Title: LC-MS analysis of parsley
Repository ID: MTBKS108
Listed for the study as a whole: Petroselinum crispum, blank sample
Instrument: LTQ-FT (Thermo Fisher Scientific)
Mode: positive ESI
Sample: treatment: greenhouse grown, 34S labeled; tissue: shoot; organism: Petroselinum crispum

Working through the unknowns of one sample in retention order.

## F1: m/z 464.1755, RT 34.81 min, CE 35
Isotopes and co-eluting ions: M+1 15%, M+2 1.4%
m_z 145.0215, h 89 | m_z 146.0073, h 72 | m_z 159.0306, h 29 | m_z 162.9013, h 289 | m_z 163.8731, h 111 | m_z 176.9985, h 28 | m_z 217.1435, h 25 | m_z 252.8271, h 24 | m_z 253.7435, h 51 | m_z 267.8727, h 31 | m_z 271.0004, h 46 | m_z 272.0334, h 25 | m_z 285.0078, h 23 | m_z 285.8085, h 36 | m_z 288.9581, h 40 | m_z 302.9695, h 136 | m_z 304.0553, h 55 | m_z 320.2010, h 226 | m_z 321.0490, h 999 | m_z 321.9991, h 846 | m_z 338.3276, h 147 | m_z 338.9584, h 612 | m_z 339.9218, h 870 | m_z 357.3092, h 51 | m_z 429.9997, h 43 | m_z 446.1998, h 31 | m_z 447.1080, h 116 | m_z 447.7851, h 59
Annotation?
The ion is C19H30NO12+. This scan alone may not settle the call. Much of the strong signal is not assigned to this ion.

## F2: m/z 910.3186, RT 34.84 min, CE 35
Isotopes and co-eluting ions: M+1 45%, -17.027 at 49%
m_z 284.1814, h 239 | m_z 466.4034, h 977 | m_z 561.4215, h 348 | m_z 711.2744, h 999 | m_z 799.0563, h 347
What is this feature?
Likely formula C19H26O12 ([2M+NH4]+, ion C38H56NO24+). Likely class: Organooxygen compounds. Another ion of the same compound would help confirm this. Estimated probability 0.89.

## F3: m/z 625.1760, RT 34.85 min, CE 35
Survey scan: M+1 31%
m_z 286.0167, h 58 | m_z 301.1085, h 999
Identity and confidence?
Ion formula probably C28H33O16+. Estimated probability 0.89.

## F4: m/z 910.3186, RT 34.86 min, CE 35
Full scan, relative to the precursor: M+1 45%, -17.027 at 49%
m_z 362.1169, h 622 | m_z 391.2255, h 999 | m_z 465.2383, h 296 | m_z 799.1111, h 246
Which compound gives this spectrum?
Likely formula C19H26O12 ([2M+NH4]+, ion C38H56NO24+). Likely class: Organooxygen compounds. Another ion of the same compound would help confirm this. Estimated probability 0.88.

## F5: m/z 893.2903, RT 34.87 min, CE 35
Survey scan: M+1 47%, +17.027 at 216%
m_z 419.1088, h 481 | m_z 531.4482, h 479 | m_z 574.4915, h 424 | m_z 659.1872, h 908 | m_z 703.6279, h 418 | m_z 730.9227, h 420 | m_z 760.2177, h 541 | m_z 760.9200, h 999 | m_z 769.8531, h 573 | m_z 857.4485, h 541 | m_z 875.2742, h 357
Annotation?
The ion is C38H53O24+. Another ion of the same compound would help confirm this. Much of the strong signal is not assigned to this ion.

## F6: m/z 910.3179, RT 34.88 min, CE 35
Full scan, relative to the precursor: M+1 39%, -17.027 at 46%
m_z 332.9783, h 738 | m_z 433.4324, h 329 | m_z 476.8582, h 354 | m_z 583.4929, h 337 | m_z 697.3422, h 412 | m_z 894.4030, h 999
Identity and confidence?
The ion is C38H56NO24+. Another ion of the same compound would help confirm this. Much of the strong signal is not assigned to this ion.

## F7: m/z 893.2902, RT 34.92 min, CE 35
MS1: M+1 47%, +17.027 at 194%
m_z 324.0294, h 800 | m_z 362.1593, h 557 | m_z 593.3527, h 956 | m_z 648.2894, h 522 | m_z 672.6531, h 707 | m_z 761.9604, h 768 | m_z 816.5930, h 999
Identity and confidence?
The ion is C38H53O24+. Another ion of the same compound would help confirm this.

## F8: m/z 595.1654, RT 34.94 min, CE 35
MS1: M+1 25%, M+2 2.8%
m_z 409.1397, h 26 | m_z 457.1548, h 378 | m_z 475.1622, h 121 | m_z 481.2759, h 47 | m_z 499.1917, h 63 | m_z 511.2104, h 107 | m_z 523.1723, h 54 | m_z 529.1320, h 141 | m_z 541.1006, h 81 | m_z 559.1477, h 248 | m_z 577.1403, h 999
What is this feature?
Ion formula probably C27H31O15+. Another ion of the same compound would help confirm this. Much of the strong signal is not assigned to this ion.

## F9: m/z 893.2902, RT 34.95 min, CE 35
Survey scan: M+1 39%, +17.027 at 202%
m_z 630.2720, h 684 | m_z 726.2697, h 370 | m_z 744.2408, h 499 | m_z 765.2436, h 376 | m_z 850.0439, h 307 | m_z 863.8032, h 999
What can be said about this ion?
The ion is C38H53O24+. Another ion of the same compound would help confirm this.

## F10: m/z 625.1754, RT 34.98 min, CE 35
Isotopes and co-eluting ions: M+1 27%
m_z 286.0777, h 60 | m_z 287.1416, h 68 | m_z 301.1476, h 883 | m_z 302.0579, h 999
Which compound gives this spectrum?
Ion formula probably C28H33O16+. This scan alone may not settle the call. Estimated probability 0.88.

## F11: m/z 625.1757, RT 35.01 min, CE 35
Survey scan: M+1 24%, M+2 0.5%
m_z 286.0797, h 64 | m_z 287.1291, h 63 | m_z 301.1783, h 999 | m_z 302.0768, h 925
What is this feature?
Ion formula probably C28H33O16+. This scan alone may not settle the call.

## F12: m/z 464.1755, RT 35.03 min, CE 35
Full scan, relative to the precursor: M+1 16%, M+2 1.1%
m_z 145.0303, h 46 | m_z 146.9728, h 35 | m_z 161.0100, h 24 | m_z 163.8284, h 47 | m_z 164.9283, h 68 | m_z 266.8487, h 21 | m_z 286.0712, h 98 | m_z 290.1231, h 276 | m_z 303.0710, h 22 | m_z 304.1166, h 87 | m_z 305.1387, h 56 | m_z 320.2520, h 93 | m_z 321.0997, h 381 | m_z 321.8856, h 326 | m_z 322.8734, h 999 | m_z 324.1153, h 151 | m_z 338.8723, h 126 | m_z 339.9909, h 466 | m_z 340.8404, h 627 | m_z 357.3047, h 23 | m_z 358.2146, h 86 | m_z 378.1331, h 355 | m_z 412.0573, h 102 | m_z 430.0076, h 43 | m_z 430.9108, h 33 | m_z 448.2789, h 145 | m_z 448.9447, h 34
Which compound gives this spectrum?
The ion is C19H30NO12+. This scan alone may not settle the call. Much of the strong signal is not assigned to this ion.

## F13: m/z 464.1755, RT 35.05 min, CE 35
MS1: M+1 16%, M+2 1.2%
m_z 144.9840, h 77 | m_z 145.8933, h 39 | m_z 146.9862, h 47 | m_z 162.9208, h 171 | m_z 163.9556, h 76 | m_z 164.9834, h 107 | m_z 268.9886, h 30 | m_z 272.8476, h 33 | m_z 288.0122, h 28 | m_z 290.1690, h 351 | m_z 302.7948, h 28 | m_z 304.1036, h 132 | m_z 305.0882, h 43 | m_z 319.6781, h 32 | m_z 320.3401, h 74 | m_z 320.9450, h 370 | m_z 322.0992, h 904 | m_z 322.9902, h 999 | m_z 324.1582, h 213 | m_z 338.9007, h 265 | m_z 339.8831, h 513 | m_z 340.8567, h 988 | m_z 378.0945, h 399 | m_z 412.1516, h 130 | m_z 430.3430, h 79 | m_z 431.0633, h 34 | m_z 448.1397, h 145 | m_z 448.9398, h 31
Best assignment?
The ion is C19H30NO12+. This scan alone may not settle the call. Much of the strong signal is not assigned to this ion.

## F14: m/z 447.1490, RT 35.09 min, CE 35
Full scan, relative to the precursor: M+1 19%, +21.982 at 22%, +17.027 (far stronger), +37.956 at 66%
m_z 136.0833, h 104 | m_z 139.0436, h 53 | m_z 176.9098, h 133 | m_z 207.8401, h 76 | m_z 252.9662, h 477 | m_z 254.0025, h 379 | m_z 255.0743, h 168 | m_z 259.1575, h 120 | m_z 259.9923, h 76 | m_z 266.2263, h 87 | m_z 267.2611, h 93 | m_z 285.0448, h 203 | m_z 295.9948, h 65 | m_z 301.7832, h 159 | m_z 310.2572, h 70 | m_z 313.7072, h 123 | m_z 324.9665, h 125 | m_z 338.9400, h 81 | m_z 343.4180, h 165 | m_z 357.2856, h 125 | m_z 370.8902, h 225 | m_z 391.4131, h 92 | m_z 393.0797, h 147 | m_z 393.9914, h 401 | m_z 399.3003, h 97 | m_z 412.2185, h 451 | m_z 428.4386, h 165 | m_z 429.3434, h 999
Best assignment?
Ion formula probably C19H27O12+. Another ion of the same compound would help confirm this. Much of the strong signal is not assigned to this ion.

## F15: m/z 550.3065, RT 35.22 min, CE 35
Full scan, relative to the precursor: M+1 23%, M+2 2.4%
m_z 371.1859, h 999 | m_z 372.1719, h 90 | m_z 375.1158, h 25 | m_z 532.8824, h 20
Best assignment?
The ion is C22H48NO14+. This scan alone may not settle the call. Much of the strong signal is not assigned to this ion.

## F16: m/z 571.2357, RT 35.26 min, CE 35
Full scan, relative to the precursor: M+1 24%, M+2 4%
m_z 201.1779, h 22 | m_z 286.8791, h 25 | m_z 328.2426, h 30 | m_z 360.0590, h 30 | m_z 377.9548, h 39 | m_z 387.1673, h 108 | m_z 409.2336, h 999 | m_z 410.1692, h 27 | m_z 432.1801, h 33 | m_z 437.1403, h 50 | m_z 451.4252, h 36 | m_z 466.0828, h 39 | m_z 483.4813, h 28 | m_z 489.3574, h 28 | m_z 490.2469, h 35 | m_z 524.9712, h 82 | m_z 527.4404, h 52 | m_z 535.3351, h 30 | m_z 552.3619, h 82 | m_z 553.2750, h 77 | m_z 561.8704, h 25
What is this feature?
Likely formula C22H44O14 ([M+K]+, ion C22H44KO14+). Likely class: Organooxygen compounds. Another ion of the same compound would help confirm this. Estimated probability 0.88.

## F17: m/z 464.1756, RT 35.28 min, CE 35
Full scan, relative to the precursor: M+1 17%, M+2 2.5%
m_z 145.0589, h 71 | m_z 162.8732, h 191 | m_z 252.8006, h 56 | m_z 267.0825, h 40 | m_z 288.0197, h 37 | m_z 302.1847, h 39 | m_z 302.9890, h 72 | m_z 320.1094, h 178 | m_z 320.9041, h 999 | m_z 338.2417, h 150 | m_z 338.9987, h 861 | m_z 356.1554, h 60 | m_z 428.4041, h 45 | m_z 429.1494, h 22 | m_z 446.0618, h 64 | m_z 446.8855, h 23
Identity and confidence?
The ion is C19H30NO12+. This scan alone may not settle the call. Much of the strong signal is not assigned to this ion.

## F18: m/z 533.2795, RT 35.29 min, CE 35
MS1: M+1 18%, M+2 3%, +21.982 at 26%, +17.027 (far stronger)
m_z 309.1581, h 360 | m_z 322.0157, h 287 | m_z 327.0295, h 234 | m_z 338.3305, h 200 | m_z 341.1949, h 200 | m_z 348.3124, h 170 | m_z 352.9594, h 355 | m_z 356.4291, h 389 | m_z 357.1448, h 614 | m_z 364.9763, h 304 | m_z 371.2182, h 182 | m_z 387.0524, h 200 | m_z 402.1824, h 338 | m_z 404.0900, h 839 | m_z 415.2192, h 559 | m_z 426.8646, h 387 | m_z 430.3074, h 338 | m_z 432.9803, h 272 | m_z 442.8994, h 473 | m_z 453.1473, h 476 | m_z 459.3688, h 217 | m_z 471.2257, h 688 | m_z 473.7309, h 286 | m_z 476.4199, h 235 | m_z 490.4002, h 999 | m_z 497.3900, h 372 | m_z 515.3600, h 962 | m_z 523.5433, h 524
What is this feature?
Ion formula probably C22H45O14+. Another ion of the same compound would help confirm this. Much of the strong signal is not assigned to this ion.

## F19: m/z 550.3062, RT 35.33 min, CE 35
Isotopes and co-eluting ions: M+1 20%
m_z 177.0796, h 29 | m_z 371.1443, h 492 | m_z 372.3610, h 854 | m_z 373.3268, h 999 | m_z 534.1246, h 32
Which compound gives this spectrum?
The ion is C22H48NO14+. This scan alone may not settle the call. Much of the strong signal is not assigned to this ion.
